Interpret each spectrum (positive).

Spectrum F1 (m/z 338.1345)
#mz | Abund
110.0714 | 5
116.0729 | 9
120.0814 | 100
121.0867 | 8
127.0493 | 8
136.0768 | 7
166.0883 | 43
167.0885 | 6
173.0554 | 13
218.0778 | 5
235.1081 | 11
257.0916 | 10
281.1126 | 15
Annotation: [M+H]+ of C15H19N3O6; a weak lead is Gly-Asp-Phe, NCC(=O)NC(CC(=O)O)C(=O)NC(Cc1ccccc1)C(=O)O or something close to it. Estimated probability 0.52. RT = 1.8 min.
Chance of each structure for C15H19N3O6 [M+H]+: Gly-Asp-Phe, NCC(=O)NC(CC(=O)O)C(=O)NC(Cc1ccccc1)C(=O)O 34%; something else 66%
Fragment ions: 110.0714: C5H8N3+; 120.0814: C8H10N+; 136.0768: C8H10NO+; 173.0554: C6H9N2O4+ (loss of C9H11NO2); 218.0778: C7H12N3O5+ (loss of C8H8O); 235.1081: C12H15N2O3+ (loss of C3H5NO3); 257.0916: C14H13N2O3+ (loss of CH7NO3)

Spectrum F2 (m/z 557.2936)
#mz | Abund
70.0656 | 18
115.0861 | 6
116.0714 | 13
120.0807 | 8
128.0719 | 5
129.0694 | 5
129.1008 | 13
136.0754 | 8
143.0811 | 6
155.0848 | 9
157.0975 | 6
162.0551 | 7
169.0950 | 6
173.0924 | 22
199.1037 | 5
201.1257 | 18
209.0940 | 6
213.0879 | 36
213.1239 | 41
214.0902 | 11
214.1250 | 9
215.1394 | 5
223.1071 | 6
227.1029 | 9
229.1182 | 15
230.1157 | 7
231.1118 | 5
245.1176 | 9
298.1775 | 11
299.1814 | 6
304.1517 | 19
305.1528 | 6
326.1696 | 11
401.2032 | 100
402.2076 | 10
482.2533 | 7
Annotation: Tentative composition C24H41N6O9+. This ion alone may not settle the call. Estimated probability 0.63. RT = 3.0 min.
Fragment ions: 70.0656: C4H8N+; 115.0861: C5H11N2O+; 116.0714: C5H10NO2+; 120.0807: C8H10N+; 128.0719: C6H10NO2+; 129.0694: C10H9+; 136.0754: C8H10NO+; 143.0811: C6H11N2O2+; 157.0975: C7H13N2O2+; 162.0551: C9H8NO2+; 173.0924: C7H13N2O3+; 199.1037: C4H15N4O5+; 201.1257: C12H15N3+•; 213.0879: C9H13N2O4+; 213.1239: C10H17N2O3+; 215.1394: C10H19N2O3+; 227.1029: C10H15N2O4+; 229.1182: C10H17N2O4+; 245.1176: C15H17O3+; 298.1775: C14H24N3O4+; 304.1517: C12H22N3O6+; 401.2032: C17H29N4O7+ (loss of C7H12N2O2)

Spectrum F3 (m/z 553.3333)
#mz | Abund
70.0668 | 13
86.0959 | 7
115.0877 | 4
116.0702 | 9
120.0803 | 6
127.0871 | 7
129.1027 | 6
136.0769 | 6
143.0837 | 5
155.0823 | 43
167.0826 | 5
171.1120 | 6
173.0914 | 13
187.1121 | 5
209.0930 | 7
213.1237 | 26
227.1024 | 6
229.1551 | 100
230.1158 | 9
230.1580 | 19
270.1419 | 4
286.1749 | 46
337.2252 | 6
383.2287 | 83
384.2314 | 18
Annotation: By mass alone: 155.0823 C7H11N2O2+, 129.1027 C6H13N2O+, 127.0871 C6H11N2O+, 116.0702 C5H10NO2+, 86.0959 C5H12N+. RT = 3.3 min

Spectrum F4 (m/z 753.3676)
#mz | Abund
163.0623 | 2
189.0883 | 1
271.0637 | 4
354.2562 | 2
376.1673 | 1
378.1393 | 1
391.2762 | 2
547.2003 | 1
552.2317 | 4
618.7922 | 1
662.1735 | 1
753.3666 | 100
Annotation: Tentative composition C36H58NaO15+. This ion alone may not settle the call. RT = 4.5 min

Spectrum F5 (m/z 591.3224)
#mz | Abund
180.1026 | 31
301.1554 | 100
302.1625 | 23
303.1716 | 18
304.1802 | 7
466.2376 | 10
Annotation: Candidate ion formulas, none certain: C38H43N2O4+, score 0.13. RT = 6.9 min

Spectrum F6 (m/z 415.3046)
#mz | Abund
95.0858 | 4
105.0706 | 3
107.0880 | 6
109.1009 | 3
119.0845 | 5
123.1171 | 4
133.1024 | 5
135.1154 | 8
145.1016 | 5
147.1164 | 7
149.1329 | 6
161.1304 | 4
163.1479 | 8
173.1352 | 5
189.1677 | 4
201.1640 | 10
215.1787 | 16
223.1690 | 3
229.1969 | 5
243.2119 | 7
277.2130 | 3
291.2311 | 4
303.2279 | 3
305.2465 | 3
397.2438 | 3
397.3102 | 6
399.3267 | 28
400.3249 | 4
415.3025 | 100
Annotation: By mass alone: 163.1479 C12H19+, 149.1329 C11H17+, 145.1016 C11H13+, 123.1171 C9H15+, 109.1009 C8H13+, 105.0706 C8H9+, 95.0858 C7H11+. RT = 7.1 min

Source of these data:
Source: Acinonyx jubatus
Instrument: maXis
This injection: method: C18 UHPLC, maXis Q-TOF, positive mode; extract: 50% methanol; treatment: beef-only diet; material: feces
Data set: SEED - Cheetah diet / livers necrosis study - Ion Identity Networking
Keywords: cheetah, liver, diet, food, fecal
